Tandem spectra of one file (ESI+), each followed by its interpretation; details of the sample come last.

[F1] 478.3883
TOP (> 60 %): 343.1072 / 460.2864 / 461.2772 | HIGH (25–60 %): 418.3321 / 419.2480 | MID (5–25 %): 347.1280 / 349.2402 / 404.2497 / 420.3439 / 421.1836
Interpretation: Tentative composition C29H52NO4+. Much of the strong signal is not assigned to this ion. Retention time: 30.3 min.

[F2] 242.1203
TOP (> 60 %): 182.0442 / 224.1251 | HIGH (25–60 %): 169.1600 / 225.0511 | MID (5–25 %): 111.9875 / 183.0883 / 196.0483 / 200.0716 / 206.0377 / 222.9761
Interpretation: Tentative composition C12H20NO2S+. This scan alone may not settle the call. Much of the strong signal is not assigned to this ion. Retention time: 30.1 min.

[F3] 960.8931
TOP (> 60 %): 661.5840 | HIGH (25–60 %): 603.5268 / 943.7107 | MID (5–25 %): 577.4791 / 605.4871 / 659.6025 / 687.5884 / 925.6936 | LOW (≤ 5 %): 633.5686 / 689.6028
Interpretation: Tentative composition C61H118NO6+. Much of the strong signal is not assigned to this ion. Retention time: 29.8 min.

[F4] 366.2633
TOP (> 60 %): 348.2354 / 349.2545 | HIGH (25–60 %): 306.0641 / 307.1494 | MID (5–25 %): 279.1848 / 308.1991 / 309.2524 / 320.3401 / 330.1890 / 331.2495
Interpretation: Tentative composition C21H36NO4+. Much of the strong signal is not assigned to this ion. Retention time: 29.8 min.

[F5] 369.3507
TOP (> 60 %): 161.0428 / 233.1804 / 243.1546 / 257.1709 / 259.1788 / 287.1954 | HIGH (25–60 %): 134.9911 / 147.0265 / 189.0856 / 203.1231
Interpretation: The ion is C27H45+. This scan alone may not settle the call. Much of the strong signal is not assigned to this ion. Retention time: 29.8 min.

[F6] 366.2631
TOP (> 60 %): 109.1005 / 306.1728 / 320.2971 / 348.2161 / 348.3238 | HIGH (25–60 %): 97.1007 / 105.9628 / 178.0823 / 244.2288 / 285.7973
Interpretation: Tentative composition C21H36NO4+. Retention time: 30.3 min.

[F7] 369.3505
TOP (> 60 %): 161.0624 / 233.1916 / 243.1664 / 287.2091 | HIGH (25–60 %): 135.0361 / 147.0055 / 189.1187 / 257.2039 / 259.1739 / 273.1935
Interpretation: The ion is C27H45+. This scan alone may not settle the call. Much of the strong signal is not assigned to this ion. Retention time: 30.2 min.

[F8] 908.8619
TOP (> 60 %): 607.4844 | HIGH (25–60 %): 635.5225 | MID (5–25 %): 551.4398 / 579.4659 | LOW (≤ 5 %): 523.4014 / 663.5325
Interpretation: The ion is C57H114NO6+. This scan alone may not settle the call. Much of the strong signal is not assigned to this ion. Retention time: 29.9 min.

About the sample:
MS platform: LTQ Velos ETD
Study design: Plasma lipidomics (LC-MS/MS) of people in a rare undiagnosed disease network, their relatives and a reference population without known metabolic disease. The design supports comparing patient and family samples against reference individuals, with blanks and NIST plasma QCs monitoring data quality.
Method: LC-MS/MS lipidomics positive mode
Run type: pooled QC
Title: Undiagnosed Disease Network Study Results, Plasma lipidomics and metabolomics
